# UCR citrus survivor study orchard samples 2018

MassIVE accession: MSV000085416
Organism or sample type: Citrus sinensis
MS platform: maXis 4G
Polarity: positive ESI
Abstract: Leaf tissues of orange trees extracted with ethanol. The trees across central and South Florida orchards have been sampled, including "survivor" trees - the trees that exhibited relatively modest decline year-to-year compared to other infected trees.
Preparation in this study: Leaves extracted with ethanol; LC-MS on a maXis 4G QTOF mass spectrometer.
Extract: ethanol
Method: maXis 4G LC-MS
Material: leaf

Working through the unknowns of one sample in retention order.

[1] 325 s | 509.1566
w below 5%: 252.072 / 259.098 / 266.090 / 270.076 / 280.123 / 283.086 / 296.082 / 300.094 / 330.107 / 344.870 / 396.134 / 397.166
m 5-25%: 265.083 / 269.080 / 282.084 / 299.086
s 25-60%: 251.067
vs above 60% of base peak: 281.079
Ion C29H26NaO7+, likely [M+Na]+ of C29H26O7; structure open. A better scan would help confirm this.
Peak formulas, by exact mass: 281.079 = C15H14NaO4+ | 269.080 = C16H13O4+ | 265.083 = C15H14NaO3+ | 251.067 = C14H12NaO3+

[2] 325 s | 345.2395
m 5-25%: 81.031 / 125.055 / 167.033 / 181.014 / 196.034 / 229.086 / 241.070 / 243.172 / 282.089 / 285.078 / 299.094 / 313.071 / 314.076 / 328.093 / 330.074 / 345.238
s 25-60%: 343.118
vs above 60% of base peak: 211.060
Ion formula C20H34NaO3+; adduct and structure open. A better scan would help confirm this. Much of the strong signal is not assigned to this ion.

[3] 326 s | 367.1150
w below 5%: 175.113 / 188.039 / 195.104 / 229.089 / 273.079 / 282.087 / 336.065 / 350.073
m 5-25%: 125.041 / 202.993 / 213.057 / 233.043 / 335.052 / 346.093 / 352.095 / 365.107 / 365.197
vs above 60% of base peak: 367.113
Ion formula probably C19H20NaO6+. A better scan would help confirm this.

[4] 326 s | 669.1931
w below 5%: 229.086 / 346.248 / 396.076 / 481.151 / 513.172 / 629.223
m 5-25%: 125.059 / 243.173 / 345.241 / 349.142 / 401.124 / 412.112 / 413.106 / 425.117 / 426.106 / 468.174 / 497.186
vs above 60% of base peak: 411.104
Ion formula probably C34H33N6O5S2+. A better scan would help confirm this.

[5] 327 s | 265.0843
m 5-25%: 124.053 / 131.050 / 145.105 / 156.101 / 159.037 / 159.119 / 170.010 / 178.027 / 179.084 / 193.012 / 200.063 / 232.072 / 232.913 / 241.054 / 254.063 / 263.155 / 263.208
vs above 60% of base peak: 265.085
Ion formula C15H14NaO3+; adduct and structure open. Another ion of the same compound would help confirm this. Much of the strong signal is not assigned to this ion.

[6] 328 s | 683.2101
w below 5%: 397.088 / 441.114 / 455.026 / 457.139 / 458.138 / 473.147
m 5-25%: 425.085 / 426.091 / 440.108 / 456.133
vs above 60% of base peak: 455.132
Unassigned.

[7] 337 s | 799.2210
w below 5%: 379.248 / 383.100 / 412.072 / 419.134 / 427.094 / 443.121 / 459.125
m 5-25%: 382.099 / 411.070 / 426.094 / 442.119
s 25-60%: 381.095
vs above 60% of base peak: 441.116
Ion formula probably C40H40NaO16+.
Peak formulas, by exact mass: 441.116 = C21H22NaO9+ | 411.070 = C19H16NaO9+ | 381.095 = C19H18NaO7+

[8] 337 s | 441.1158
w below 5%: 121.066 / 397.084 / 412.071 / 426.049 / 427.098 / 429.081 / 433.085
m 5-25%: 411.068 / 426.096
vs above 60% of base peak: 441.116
Ion formula probably C21H22NaO9+. A better scan would help confirm this.
Peak formulas, by exact mass: 441.116 = C21H22NaO9+ precursor | 411.068 = C19H16NaO9+ loss of C2H6
Structure candidates for C21H22O9 [M+Na]+, most likely first: COc1ccc(-c2oc3c(OC)c(OC)c(OC)c(O)c3c(=O)c2OC)cc1OC (0.07) | Natsudaidain, COc1ccc(-c2oc3c(OC)c(OC)c(OC)c(OC)c3c(=O)c2O)cc1OC (0.03) | something else (0.90)

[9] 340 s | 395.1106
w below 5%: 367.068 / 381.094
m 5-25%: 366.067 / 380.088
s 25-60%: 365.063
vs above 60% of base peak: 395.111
Likely Tangeritin, COc1ccc(-c2cc(=O)c3c(OC)c(OC)c(OC)c(OC)c3o2)cc1 or a close isomer (C20H20O7, [M+Na]+). Likely class: Flavonoids.
Peak formulas, by exact mass: 395.111 = C20H20NaO7+ precursor | 365.063 = C18H14NaO7+ loss of C2H6
Structure candidates for C20H20O7 [M+Na]+, most likely first: Tangeritin, COc1ccc(-c2cc(=O)c3c(OC)c(OC)c(OC)c(OC)c3o2)cc1 (0.40) | 5,6,7,8-tetramethoxy-2-(2-methoxyphenyl)chromen-4-one, COc1ccccc1-c1cc(=O)c2c(OC)c(OC)c(OC)c(OC)c2o1 (0.05) | Sinensetin, COc1ccc(-c2cc(=O)c3c(OC)c(OC)c(OC)cc3o2)cc1OC (0.04) | something else (0.51)

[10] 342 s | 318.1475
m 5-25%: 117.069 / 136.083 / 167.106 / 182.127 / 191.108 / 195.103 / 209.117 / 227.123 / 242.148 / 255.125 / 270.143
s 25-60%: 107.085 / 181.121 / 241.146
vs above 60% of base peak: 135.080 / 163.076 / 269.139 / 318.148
Ion formula probably C19H21NNaO2+. Another ion of the same compound would help confirm this.
Peak formulas, by exact mass: 318.148 = C19H21NNaO2+ precursor | 241.146 = C16H19NO+• | 209.117 = C13H16NNa+• | 195.103 = C12H14NNa+• | 167.106 = C10H15O2+ | 163.076 = C10H11O2+ | 135.080 = C9H11O+ | 117.069 = C9H9+ | 107.085 = C8H11+

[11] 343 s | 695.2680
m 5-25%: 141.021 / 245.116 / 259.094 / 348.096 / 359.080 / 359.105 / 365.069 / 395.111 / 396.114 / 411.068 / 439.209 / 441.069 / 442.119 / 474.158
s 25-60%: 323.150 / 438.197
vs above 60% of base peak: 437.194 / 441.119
Unknown.

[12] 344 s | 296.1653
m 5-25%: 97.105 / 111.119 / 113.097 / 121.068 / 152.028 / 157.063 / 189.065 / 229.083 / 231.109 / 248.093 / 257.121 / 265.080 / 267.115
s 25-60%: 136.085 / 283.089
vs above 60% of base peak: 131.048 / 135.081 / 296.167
Small ions: 135.081 C9H11O+, 113.097 C7H13O+.

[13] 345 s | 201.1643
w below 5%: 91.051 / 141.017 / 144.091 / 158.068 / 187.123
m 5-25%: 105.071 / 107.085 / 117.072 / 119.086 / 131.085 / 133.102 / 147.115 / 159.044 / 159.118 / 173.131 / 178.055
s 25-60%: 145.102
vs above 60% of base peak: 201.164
Ion formula C15H21+; adduct and structure open.

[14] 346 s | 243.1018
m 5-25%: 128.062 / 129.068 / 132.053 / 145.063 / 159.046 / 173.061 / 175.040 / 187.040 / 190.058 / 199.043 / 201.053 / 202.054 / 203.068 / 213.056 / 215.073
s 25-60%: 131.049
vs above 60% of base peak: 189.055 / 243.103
Neutral losses: C4H8 to 187.040. Tentative formulas, best first: C15H15O3+ (score 0.82, explains 33%). If C15H15O3+: main product ions: 189.055 C11H9O3+, 187.040 C11H7O3+, 131.049 C9H7O+.

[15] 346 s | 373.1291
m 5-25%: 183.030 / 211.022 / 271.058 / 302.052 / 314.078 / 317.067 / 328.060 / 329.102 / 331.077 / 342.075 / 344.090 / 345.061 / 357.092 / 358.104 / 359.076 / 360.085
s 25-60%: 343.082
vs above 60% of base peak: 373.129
Ion C20H21O7+, likely [M+H]+ of C20H20O7; structure open. Likely class: Flavonoids.
Peak formulas, by exact mass: 373.129 = C20H21O7+ precursor | 358.104 = C19H18O7+• | 344.090 = C18H16O7+• | 343.082 = C18H15O7+ loss of C2H6 | 329.102 = C18H17O6+ loss of C2H4O | 314.078 = C17H14O6+• | 183.030 = C8H7O5+
Structure candidates for C20H20O7 [M+H]+, most likely first: Sinensetin, COc1ccc(-c2cc(=O)c3c(OC)c(OC)c(OC)cc3o2)cc1OC (0.10) | Tangeritin, COc1ccc(-c2cc(=O)c3c(OC)c(OC)c(OC)c(OC)c3o2)cc1 (0.06) | COc1cc(OC)c2c(=O)cc(-c3cc(OC)c(OC)c(OC)c3)oc2c1 (0.04) | something else (0.80)

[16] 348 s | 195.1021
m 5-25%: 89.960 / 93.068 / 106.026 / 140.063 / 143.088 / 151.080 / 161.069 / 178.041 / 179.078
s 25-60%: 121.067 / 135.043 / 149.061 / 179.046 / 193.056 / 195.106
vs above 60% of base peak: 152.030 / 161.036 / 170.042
Ion formula C11H15O3+; adduct and structure open. A better scan would help confirm this. Much of the strong signal is not assigned to this ion.

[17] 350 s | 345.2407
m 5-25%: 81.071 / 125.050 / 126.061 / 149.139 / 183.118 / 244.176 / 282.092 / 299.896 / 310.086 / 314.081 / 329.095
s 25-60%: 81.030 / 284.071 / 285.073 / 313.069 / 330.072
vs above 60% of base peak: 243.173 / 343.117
Ion formula probably C20H34NaO3+. A better scan would help confirm this. Much of the strong signal is not assigned to this ion.

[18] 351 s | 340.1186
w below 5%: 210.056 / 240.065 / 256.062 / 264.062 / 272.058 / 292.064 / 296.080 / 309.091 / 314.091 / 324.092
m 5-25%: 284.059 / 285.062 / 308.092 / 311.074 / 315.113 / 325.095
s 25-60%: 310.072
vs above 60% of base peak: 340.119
Ion formula probably C19H18NO5+. A better scan would help confirm this.

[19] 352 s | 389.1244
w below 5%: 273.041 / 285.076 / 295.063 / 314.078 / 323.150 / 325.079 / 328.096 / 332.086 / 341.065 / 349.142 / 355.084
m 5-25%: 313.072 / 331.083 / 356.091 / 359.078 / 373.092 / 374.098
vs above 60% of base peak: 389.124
Ion formula C20H21O8+; adduct and structure open.

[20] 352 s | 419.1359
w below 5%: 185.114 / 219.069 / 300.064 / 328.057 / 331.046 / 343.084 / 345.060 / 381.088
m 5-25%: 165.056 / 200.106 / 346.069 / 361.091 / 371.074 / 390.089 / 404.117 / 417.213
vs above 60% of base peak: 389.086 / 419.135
Ion C21H23O9+, likely [M+H]+ of C21H22O9; structure open. A better scan would help confirm this.
Peak formulas, by exact mass: 419.135 = C21H23O9+ precursor | 389.086 = C19H17O9+ loss of C2H6 | 361.091 = C18H17O8+ loss of C3H6O | 346.069 = C17H14O8+• | 345.060 = C17H13O8+ loss of C4H10O | 331.046 = C16H11O8+ loss of C5H12O
Structure candidates for C21H22O9 [M+H]+, most likely first: Natsudaidain, COc1ccc(-c2oc3c(OC)c(OC)c(OC)c(OC)c3c(=O)c2O)cc1OC (0.06) | 7-Hydroxy-3,3',4',5,6,8-hexamethoxyflavone, COc1ccc(-c2oc3c(OC)c(O)c(OC)c(OC)c3c(=O)c2OC)cc1OC (0.05) | 8-Hydroxy-3,5,7,3',4',5'-hexamethoxyflavone, COc1cc(-c2oc3c(O)c(OC)cc(OC)c3c(=O)c2OC)cc(OC)c1OC (0.04) | 6-Hydroxy-3,3',4',5,7,8-hexamethoxyflavone, COc1ccc(-c2oc3c(OC)c(OC)c(O)c(OC)c3c(=O)c2OC)cc1OC (0.03) | something else (0.82)

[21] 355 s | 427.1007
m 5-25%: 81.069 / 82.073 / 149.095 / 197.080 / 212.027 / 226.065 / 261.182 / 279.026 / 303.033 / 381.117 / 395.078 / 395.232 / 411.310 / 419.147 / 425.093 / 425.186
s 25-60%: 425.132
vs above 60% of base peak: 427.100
Ion formula probably C20H20NaO9+. A better scan would help confirm this.

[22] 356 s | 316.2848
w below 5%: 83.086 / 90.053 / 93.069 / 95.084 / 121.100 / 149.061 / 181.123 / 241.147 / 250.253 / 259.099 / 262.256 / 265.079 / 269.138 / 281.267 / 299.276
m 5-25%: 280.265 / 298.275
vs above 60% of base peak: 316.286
Ion formula C18H38NO3+; adduct and structure open.

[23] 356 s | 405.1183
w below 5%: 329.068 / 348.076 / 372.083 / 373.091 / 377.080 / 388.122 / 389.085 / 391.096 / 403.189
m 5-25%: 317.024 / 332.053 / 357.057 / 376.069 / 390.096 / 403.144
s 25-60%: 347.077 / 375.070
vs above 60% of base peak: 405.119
Ion C20H21O9+, likely [M+H]+ of C20H20O9; structure open. A better scan would help confirm this.
Peak formulas, by exact mass: 405.119 = C20H21O9+ precursor | 390.096 = C19H18O9+• | 375.070 = C18H15O9+ loss of C2H6 | 373.091 = C19H17O8+ loss of CH4O | 347.077 = C17H15O8+ loss of C3H6O | 332.053 = C16H12O8+•
Structure candidates for C20H20O9 [M+H]+, most likely first: 3,5-dihydroxy-6,7,8,3',4'-pentamethoxyflavone, COc1ccc(-c2oc3c(OC)c(OC)c(OC)c(O)c3c(=O)c2O)cc1OC (0.12) | 5,4'-Dihydroxy-3,6,7,8,3'-pentamethoxyflavone, COc1cc(-c2oc3c(OC)c(OC)c(OC)c(O)c3c(=O)c2OC)ccc1O (0.05) | COc1ccc(-c2oc3c(OC)c(OC)c(O)c(O)c3c(=O)c2OC)cc1OC (0.04) | 5,3'-dihydroxy-3,6,7,8,4'-pentamethoxyflavone, COc1ccc(-c2oc3c(OC)c(OC)c(OC)c(O)c3c(=O)c2OC)cc1O (0.03) | COc1cc(-c2oc3c(OC)c(OC)c(O)c(OC)c3c(=O)c2OC)ccc1O (0.03) | something else (0.73)

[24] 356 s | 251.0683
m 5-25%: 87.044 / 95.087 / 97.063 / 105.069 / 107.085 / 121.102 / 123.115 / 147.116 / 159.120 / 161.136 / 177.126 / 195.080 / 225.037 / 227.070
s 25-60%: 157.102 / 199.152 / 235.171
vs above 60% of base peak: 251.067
Ion formula C14H12NaO3+; adduct and structure open. Another ion of the same compound would help confirm this.

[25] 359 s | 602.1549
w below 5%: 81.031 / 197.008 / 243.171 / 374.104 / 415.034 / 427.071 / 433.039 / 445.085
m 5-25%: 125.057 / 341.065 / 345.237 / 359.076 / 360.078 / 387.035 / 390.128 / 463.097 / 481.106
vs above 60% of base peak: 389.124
Ion formula probably C25H32NO14S+.
Peak formulas, by exact mass: 389.124 = C20H21O8+ | 359.076 = C18H15O8+ | 341.065 = C18H13O7+
